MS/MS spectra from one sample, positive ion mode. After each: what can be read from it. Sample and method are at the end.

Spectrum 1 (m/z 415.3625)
strong (>30%): 415.3628 [precursor]
medium (5-30%): 397.3503 [C28H45O+ loss of H2O] 175.1131 [C12H15O+] 379.3396 [C28H43+ loss of 2 H2O] 95.0871 [C7H11+] 147.1189 [C11H15+] 159.1180 [C12H15+] 81.0717 [C6H9+] 109.1021 [C8H13+] 157.1030 [C12H13+] 398.3536 133.1046 135.1179 [C10H15+]
weak (<5%): 213.1661 [C16H21+] 149.1362 163.1515 239.1852 211.1512 [C16H19+] 121.1022 [C9H13+] 229.1633 145.1042 147.0809 [C10H11O+] 161.0980 [C11H13O+] 177.1325 107.0865 [C8H11+] 123.1183 [C9H15+] 161.1341 [C12H17+] 253.1962 261.2596 [C19H33+] 183.1213 107.0509 [C7H7O+] 173.1321 [C13H17+] 185.1339 [C14H17+] 69.0701 [C5H9+] 225.1695 271.2102 [C19H27O+]
Result: Likely formula C28H46O2 ([M+H]+, ion C28H47O2+). This scan alone may not settle the call. Retention time: 549 s.
Ranked candidates for C28H46O2 [M+H]+: 7-Ketocampesterol, CC(C)C(C)CCC(C)C1CCC2C3C(=O)C=C4CC(O)CCC4(C)C3CCC12C, p=14%; CCC(CCCC1CCC2C3C(=O)C=C4CC(O)CCC4(C)C3CCC12C)C(C)C, p=8%; CC(CCCC(C)(C)C)C1CCC2C3C(=O)C=C4CC(O)CCC4(C)C3CCC12C, p=6%; not listed, p=72%

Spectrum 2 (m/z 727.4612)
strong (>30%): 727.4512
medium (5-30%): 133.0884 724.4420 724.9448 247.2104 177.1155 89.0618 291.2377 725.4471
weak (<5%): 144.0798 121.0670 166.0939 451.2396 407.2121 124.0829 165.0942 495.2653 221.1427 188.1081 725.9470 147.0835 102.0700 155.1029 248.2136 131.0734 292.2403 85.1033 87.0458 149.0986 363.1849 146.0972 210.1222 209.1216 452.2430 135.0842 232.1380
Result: Tentative composition C37H68NaO12+. Another ion of the same compound would help confirm this. Retention time: 417 s.

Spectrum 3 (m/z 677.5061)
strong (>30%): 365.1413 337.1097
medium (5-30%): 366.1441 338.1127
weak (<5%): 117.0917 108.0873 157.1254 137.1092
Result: Tentative composition C37H70N2NaO7+. This scan alone may not settle the call. Retention time: 544 s.

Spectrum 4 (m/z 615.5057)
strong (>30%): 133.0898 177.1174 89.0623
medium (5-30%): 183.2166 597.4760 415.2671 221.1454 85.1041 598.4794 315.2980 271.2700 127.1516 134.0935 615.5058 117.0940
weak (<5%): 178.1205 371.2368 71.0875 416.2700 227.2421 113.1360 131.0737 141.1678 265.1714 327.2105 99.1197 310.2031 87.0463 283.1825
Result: Tentative composition C37H68NaO5+. The call may need more than this one scan. Much of the strong signal is not assigned to this ion. Retention time: 456 s.

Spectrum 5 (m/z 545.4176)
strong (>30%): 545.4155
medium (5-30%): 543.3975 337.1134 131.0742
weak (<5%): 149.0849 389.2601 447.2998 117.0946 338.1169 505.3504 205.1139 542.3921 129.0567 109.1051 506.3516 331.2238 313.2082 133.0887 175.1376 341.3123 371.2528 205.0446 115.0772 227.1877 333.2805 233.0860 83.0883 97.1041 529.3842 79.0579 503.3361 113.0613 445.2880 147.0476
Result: Tentative composition C32H58NaO5+. Another ion of the same compound would help confirm this. Retention time: 476 s.

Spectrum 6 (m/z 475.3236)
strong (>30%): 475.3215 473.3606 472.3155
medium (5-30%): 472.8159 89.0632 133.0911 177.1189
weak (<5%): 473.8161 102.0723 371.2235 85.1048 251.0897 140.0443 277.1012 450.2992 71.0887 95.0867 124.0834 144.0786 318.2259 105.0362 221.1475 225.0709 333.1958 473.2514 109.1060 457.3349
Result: Tentative composition C27H43N2O5+. The call may need more than this one scan. Retention time: 432 s.

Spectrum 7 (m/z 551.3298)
strong (>30%): 551.3281 [precursor]
medium (5-30%): 449.2598 477.2529 [C29H34FN2O3+ loss of C4H10O] 355.0738 451.2820 299.0661 225.0487 [C13H6FN2O+] 285.0153 223.0681 [C14H8FN2+] 519.3091 [C32H40FN2O3+ loss of CH4O] 549.3222 549.3819
weak (<5%): 147.0508 471.3800 356.0773 421.1896 [C25H26FN2O3+] 337.1078 101.0617 [C5H9O2+] 131.0734 233.1274 [C13H17N2O2+] 300.0767 286.0114 369.3410
Result: Tentative composition C33H44FN2O4+. This scan alone may not settle the call. Retention time: 508 s.
Ranked candidates for C33H43FN2O4 [M+H]+: Cc1nc2c(cc(C3CCC(C)(C)CC3)n2C)c(-c2cc(F)c3c(c2C)CCCO3)c1C(OC(C)(C)C)C(=O)O, p=27%; not listed, p=73%

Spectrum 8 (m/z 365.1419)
strong (>30%): 365.1415 [precursor] 145.1036 [C11H13+] 159.1200
medium (5-30%): 147.1198 133.1031 [C10H13+] 109.1035 [C8H13+] 107.0872 [C8H11+] 95.0873 [C7H11+] 161.1350 119.0859 [C9H11+] 105.0722 [C8H9+] 131.0879 [C10H11+] 81.0705 [C6H9+] 123.1189 173.1354 199.1523 143.0867 [C11H11+] 157.1030 [C12H13+] 187.1508 79.0556 [C6H7+]
weak (<5%): 247.2447 105.0355 [C7H5O+] 185.1365 93.0708 [C7H9+] 255.2124 91.0573 243.1026 [C15H15O3+] 121.1035 [C9H13+] 117.0710 [C9H9+] 213.1682 227.1871 137.1367 135.1220 149.1344 175.1559 129.0725 [C10H9+]
Result: Tentative composition C22H21O5+. Retention time: 524 s.

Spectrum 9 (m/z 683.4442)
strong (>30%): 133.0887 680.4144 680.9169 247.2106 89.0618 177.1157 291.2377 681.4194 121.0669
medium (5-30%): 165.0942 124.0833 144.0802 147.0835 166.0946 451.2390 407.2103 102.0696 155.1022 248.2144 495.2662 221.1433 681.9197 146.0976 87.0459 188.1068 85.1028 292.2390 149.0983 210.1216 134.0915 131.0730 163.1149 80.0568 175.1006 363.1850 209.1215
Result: Tentative composition C35H64NaO11+. This scan alone may not settle the call. Retention time: 417 s.

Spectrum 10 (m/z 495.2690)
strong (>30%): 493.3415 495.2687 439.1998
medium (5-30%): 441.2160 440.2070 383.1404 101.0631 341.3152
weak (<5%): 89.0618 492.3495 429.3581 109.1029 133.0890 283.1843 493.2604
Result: Tentative composition C30H40O4P+. This scan alone may not settle the call. Retention time: 484 s.

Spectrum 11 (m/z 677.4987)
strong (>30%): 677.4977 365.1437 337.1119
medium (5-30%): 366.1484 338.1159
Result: Tentative composition C38H70NaO8+. Another ion of the same compound would help confirm this. Much of the strong signal is not assigned to this ion. Retention time: 482 s.

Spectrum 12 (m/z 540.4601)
strong (>30%): 133.0888 177.1173 89.0621 497.2910
medium (5-30%): 327.2063 523.4319 134.0939 131.0735 115.0770 [C6H11O2+] 71.0880 285.2892 97.1022 [C7H13+] 498.2941 99.1199 149.0621 [C9H9O2+] 117.0930 [C6H13O2+] 149.0829 [C6H13O4+] 85.1033 [C6H13+] 329.3172 537.3533 241.2600 538.3564 524.4391 [C31H58NO5+ loss of CH4] 221.1395 109.1055 95.0882 177.0953 97.0630 311.1956 329.2126 167.1089 [C10H15O2+] 223.0605 445.2943
Result: Tentative composition C32H62NO5+. This scan alone may not settle the call. Retention time: 485 s.

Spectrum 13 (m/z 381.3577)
strong (>30%): 145.1037 [C11H13+] 159.1186 [C12H15+] 381.3562 [precursor] 95.0872 [C7H11+] 133.1031 [C10H13+] 147.1194 [C11H15+] 105.0727 157.1040
medium (5-30%): 173.1350 [C13H17+] 81.0714 [C6H9+] 131.0874 [C10H11+] 107.0865 [C8H11+] 117.0712 [C9H9+] 93.0713 [C7H9+] 109.1033 [C8H13+] 161.1348 [C12H17+] 119.0855 [C9H11+] 199.1499 [C15H19+] 185.1354 [C14H17+] 121.1038 91.0565 [C7H7+] 187.1534 135.1183 [C10H15+] 175.1519 123.1173 [C9H15+] 255.2150 [C19H27+] 143.0870 [C11H11+] 160.1228 241.1961 [C18H25+] 146.1052 189.1665 [C14H21+] 213.1649 [C16H21+] 144.0951 273.2588 [C20H33+] 148.1214 151.1481 [C11H19+]
Result: Tentative composition C28H45+. This scan alone may not settle the call. Retention time: 540 s.

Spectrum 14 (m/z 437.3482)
strong (>30%): 437.3473 [precursor]
medium (5-30%): 287.2406 [C20H31O+] 235.1734 149.0982 [C10H13O+] 123.1190 [C9H15+] 177.1667 [C13H21+] 423.3685 233.1924 [C16H25O+] 189.1674 135.1187 [C10H15+] 191.1818 [C14H23+]
weak (<5%): 121.1044 175.1505 [C13H19+] 149.1328 [C11H17+] 215.1840 95.0875 [C7H11+] 135.0832 107.0874 [C8H11+] 205.2005 109.1024 [C8H13+] 285.2225 [C20H29O+] 163.1523 419.3389 261.2226 [C18H29O+] 247.2127 133.1044 161.1367 137.1343 [C10H17+] 173.1360 145.1046 259.2100 [C18H27O+] 405.3615 207.1786 269.2329 125.1355 151.1502 [C11H19+]
Result: Tentative composition C30H45O2+. This scan alone may not settle the call. Retention time: 535 s.

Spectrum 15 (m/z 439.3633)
strong (>30%): 439.3630 [precursor]
medium (5-30%): 287.2419 149.0989
weak (<5%): 233.1564 [C15H21O2+] 233.1937 [C16H25O+] 137.1341 [C10H17+] 301.2198 [C20H29O2+] 189.1662 [C14H21+] 163.1150 175.1494 [C13H19+] 121.1033 [C9H13+] 135.1186 [C10H15+] 421.3507 [C30H45O+ loss of H2O] 133.1024 [C10H13+] 123.1174 [C9H15+] 215.1830 [C16H23+] 95.0869 [C7H11+] 109.1014 [C8H13+] 191.1447 [C13H19O+] 123.0811 [C8H11O+] 149.1354 205.1622 [C14H21O+] 147.1181 [C11H15+] 283.2100 [C20H27O+] 207.1762 [C14H23O+] 81.0712 [C6H9+] 177.1298 [C12H17O+] 315.2379 187.1527 145.1017 [C11H13+] 173.1373 135.0840 111.1181 [C8H15+] 151.1130 [C10H15O+] 161.1352 [C12H17+] 175.1143 [C12H15O+]
Result: Likely formula C30H46O2 ([M+H]+, ion C30H47O2+). This scan alone may not settle the call. Retention time: 547 s.
Ranked candidates for C30H46O2 [M+H]+: CC1(CO)CCC2(C)CCC3(C)C(=CC(=O)C4C5(C)CC=CC(C)(C)C5CCC43C)C2C1, p=5%; CC1CCC2(C)CCC3(C)C(=CC(=O)C4C5(C)CCC(=O)C(C)(C)C5CCC43C)C2C1C, p=5%; Olean-12-ene-3,11-dione, CC1(C)CCC2(C)CCC3(C)C(=CC(=O)C4C5(C)CCC(=O)C(C)(C)C5CCC43C)C2C1, p=5%; not listed, p=85%

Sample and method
Sample origin: Homo sapiens
Instrument: maXis
Preparation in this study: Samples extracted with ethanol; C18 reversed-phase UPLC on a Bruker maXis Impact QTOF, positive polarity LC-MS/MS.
Material: feces
Method: C18 RP-UPLC maXis Impact positive mode
Clinical group: healthy late preterm infant
